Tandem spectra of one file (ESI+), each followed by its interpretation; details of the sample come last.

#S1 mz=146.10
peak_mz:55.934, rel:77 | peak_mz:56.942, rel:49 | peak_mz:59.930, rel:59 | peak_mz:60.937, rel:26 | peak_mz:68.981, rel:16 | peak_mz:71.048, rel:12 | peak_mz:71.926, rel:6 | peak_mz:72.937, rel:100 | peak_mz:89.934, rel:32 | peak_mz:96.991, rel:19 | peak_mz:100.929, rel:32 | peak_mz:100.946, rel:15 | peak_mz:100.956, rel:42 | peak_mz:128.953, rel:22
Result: Reads as inorganic or metal-containing ion. Confidence 0.80. RT 3.5 min.

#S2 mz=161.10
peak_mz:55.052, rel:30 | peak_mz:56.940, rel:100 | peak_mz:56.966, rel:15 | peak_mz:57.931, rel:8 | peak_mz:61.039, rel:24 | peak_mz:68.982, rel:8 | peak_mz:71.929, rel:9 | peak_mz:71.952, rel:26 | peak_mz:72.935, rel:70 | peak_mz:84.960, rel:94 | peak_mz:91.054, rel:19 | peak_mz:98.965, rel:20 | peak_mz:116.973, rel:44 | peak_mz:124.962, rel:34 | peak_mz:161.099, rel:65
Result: Reads as inorganic or metal-containing ion. This scan alone may not settle the call. Confidence 0.78. RT 3.5 min.

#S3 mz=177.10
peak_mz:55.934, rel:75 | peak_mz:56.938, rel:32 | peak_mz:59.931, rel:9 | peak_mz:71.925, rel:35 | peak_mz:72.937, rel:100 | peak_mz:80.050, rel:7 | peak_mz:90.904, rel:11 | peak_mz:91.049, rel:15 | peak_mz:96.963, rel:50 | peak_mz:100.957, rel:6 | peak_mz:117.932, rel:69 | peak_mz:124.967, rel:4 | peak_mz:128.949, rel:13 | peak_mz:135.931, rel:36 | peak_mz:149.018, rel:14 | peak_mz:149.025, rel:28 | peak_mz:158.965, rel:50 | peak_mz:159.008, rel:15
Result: Reads as inorganic or metal-containing ion. Confidence 0.80. RT 3.5 min.

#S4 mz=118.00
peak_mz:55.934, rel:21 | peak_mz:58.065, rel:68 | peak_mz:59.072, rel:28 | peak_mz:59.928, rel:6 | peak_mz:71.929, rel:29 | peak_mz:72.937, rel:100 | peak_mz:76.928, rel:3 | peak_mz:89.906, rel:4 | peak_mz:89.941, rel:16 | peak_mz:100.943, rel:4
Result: Reads as inorganic or metal-containing ion. Confidence 0.80. RT 3.5 min.

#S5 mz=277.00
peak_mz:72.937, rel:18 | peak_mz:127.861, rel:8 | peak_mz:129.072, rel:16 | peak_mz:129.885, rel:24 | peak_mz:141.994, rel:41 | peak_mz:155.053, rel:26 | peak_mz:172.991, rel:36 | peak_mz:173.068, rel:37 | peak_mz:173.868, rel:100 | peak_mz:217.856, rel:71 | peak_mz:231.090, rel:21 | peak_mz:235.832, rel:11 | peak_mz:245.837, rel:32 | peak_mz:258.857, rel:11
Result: Reads as inorganic or metal-containing ion. This scan alone may not settle the call. Confidence 0.78. RT 3.5 min.

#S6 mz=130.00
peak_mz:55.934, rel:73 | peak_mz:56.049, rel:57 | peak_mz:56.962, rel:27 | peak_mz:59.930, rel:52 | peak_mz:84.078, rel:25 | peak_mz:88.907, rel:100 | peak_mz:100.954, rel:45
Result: Reads as inorganic or metal-containing ion. Confidence 0.80. RT 3.5 min.

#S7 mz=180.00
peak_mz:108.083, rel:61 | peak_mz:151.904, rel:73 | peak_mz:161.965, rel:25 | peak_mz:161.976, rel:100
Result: Reads as inorganic or metal-containing ion. This scan alone may not settle the call. Confidence 0.78. RT 3.5 min.

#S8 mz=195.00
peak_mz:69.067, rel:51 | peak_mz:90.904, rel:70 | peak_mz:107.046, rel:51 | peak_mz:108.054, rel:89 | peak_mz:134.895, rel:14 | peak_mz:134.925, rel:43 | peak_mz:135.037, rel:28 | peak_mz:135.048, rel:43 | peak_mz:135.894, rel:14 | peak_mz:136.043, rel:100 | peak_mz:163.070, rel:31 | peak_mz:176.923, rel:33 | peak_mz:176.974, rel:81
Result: Reads as inorganic or metal-containing ion. This scan alone may not settle the call. Confidence 0.78. RT 3.5 min.

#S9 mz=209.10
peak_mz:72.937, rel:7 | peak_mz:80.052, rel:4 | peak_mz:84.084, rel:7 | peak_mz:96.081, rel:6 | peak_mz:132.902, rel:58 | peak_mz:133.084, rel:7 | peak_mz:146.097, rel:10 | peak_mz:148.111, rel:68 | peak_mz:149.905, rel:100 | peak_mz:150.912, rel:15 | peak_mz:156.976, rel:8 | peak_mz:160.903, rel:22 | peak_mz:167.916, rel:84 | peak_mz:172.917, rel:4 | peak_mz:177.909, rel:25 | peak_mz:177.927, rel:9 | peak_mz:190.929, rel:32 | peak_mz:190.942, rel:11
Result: Reads as inorganic or metal-containing ion. This scan alone may not settle the call. Confidence 0.78. RT 3.5 min.

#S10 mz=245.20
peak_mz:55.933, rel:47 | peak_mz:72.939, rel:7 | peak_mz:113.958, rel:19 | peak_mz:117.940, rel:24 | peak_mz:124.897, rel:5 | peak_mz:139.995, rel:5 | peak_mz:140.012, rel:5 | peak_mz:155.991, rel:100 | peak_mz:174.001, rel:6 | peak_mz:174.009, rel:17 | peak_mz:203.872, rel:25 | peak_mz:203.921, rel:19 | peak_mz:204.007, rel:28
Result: Reads as inorganic or metal-containing ion. This scan alone may not settle the call. Confidence 0.78. RT 3.5 min.

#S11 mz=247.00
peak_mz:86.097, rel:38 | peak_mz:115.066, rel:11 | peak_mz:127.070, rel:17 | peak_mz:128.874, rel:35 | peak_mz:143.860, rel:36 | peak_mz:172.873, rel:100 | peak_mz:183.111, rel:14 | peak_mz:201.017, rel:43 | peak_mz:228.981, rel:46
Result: Reads as inorganic or metal-containing ion. This scan alone may not settle the call. Confidence 0.78. RT 3.5 min.

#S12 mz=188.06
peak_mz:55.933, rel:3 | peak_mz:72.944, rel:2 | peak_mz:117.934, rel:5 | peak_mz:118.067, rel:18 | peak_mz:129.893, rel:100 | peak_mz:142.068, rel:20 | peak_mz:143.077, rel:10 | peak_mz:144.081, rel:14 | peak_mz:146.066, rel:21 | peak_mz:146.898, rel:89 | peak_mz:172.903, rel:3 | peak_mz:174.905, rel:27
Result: Reads as inorganic or metal-containing ion. Confidence 0.80. RT 3.5 min.

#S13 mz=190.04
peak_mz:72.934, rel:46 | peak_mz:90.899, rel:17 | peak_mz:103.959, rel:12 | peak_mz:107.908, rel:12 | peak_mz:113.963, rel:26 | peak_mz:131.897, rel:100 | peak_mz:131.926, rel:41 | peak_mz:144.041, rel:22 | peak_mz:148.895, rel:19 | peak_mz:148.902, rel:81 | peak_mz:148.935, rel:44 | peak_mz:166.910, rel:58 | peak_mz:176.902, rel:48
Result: Reads as inorganic or metal-containing ion. This scan alone may not settle the call. Confidence 0.78. RT 3.5 min.

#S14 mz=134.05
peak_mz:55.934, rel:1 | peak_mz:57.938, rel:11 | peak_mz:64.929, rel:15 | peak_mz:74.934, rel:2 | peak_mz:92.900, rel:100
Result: Reads as inorganic or metal-containing ion. Confidence 0.80. RT 3.5 min.

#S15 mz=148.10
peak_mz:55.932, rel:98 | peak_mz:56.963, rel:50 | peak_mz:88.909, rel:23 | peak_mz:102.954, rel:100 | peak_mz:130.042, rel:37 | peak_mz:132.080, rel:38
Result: Reads as inorganic or metal-containing ion. This scan alone may not settle the call. Confidence 0.78. RT 3.5 min.

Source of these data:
Organism: Mus musculus
Acquired on: ABI Sciex 5600 TripleTOF
Study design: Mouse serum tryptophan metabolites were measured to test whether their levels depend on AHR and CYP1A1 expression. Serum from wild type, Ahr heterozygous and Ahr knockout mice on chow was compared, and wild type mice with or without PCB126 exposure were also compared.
Material: serum
Treatment: untreated control
Genotype: wild type
This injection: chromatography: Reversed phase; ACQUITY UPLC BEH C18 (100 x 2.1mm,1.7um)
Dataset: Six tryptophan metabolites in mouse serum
